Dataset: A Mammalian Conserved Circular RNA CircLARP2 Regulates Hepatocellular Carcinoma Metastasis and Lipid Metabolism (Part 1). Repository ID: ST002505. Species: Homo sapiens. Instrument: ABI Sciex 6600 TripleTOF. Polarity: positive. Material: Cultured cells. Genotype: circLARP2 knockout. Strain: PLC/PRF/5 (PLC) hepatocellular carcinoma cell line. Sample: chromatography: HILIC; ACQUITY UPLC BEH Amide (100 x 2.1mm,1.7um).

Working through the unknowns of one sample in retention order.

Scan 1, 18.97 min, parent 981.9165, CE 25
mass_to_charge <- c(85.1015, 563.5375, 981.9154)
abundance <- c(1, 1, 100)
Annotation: Ion formula probably C63H122NaO5+.
Peaks:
- 85.1015 C6H13+
- 563.5375 C35H72NaO3+
- 981.9154 precursor

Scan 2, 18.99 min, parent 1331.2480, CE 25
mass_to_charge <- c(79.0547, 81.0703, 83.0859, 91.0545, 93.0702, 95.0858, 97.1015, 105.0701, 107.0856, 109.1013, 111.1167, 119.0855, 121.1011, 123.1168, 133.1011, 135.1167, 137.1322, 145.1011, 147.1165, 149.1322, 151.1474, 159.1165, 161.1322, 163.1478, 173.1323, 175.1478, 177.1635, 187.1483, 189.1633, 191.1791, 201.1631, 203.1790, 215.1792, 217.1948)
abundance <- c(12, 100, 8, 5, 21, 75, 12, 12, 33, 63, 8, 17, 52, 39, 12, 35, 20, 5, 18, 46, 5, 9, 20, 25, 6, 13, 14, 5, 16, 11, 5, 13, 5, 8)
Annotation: Low-mass fragments fit 173.1323 C13H17+, 163.1478 C12H19+, 161.1322 C12H17+, 159.1165 C12H15+, 149.1322 C11H17+, 147.1165 C11H15+, 137.1322 C10H17+, 135.1167 C10H15+, 133.1011 C10H13+, 123.1168 C9H15+, 121.1011 C9H13+, 119.0855 C9H11+, 111.1167 C8H15+, 109.1013 C8H13+, 107.0856 C8H11+, 105.0701 C8H9+, 97.1015 C7H13+, 95.0858 C7H11+, 93.0702 C7H9+, 91.0545 C7H7+, 83.0859 C6H11+, 81.0703 C6H9+, 79.0547 C6H7+.

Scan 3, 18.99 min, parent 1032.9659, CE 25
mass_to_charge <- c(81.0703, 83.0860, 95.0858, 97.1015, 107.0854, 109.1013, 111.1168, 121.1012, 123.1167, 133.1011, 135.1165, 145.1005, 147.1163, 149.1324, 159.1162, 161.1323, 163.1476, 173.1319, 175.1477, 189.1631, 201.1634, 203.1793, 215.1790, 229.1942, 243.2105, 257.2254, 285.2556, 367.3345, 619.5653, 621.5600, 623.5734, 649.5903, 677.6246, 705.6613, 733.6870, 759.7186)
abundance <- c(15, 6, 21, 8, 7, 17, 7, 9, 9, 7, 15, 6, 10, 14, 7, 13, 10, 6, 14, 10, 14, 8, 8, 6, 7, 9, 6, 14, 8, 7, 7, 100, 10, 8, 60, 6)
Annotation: Ion formula probably C69H126NO4+.
Structure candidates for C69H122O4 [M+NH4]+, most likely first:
- CCCCCCCCC=CCCCCCCCCCCCCCC(=O)OC1CCC2(C)C(=CCC3C2CCC2(C)C(C(C)C(CCC(C)C)OC(=O)CCCCCCCC=CCCCCCCCC)CCC32)C1 (in silico) 0.05
- CCCCCCCCC=CCCCCCCCC(=O)OCCCCCCCCC=CCCCCCCCCCCCCCC(=O)OC1CCC2(C)C(=CCC3C2CCC2(C)C(C(C)CCCC(C)C)CCC32)C1 (in silico) 0.04
- CCCCCCCCC=CCCCCCCCCCCCCCC(=O)OC1CCC2(C)C(=CCC3C2CCC2(C)C(C(C)CCCC(C)COC(=O)CCCCCCCC=CCCCCCCCC)CCC32)C1 (in silico) 0.03
- something else 0.88
Peaks:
- 81.0703 C6H9+
- 83.0860 C6H11+
- 95.0858 C7H11+
- 97.1015 C7H13+
- 107.0854 C8H11+
- 109.1013 C8H13+
- 111.1168 C8H15+
- 121.1012 C9H13+
- 123.1167 C9H15+
- 133.1011 C10H13+
- 135.1165 C10H15+
- 145.1005 C11H13+
- 147.1163 C11H15+
- 149.1324 C11H17+
- 159.1162 C12H15+
- 161.1323 C12H17+
- 163.1476 C12H19+
- 173.1319 C13H17+
- 175.1477 C13H19+
- 189.1631 C14H21+
- 201.1634 C15H21+
- 203.1793 C15H23+
- 215.1790 C16H23+
- 229.1942 C17H25+
- 243.2105 C18H27+
- 619.5653 C40H75O4+
- 621.5600 C43H73O2+
- 649.5903 C45H77O2+
- 677.6246 C47H81O2+
- 733.6870 C51H89O2+
